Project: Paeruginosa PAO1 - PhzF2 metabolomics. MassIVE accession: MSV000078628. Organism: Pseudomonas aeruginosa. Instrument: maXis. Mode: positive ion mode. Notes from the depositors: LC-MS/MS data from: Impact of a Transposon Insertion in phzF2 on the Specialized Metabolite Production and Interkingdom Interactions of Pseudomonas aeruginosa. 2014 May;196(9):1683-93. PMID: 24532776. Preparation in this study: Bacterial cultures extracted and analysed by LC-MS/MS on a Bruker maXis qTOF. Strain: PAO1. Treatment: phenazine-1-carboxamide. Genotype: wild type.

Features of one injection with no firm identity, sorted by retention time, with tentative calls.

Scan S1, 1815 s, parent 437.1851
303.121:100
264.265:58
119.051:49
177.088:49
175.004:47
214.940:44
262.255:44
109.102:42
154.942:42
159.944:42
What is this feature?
Tentative composition C20H30NaO9+. A better scan would help confirm this.

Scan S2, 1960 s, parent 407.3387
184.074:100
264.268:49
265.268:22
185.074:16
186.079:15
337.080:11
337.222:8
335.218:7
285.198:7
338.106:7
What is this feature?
No confident formula. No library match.

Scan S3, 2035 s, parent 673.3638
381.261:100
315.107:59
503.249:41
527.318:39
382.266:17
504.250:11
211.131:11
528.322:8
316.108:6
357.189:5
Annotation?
Tentative formulas, best first: C41H50N2NaO5+, score 0.18. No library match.

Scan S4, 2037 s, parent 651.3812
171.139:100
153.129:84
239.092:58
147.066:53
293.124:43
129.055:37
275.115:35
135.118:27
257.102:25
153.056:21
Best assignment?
By mass alone: 153.129 C10H17O+, 135.118 C10H15+. Tentative formulas, best first: C35H55O11+, score 0.16. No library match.

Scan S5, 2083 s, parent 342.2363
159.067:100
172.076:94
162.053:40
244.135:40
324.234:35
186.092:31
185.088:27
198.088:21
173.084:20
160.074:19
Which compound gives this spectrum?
Reads as calcium adduct ion (CaC17H36NO3+).

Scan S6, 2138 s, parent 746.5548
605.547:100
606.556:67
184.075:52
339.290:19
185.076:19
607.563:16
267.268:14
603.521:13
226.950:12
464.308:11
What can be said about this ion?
No confident formula. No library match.

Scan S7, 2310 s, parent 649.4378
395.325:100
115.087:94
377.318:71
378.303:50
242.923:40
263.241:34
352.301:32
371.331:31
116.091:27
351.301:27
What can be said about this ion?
By mass alone: 115.087 C5H11N2O+. No confident formula. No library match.

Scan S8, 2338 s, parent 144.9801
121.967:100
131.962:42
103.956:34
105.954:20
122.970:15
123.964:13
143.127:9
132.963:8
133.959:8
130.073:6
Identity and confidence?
Likely inorganic or metal-containing ion.
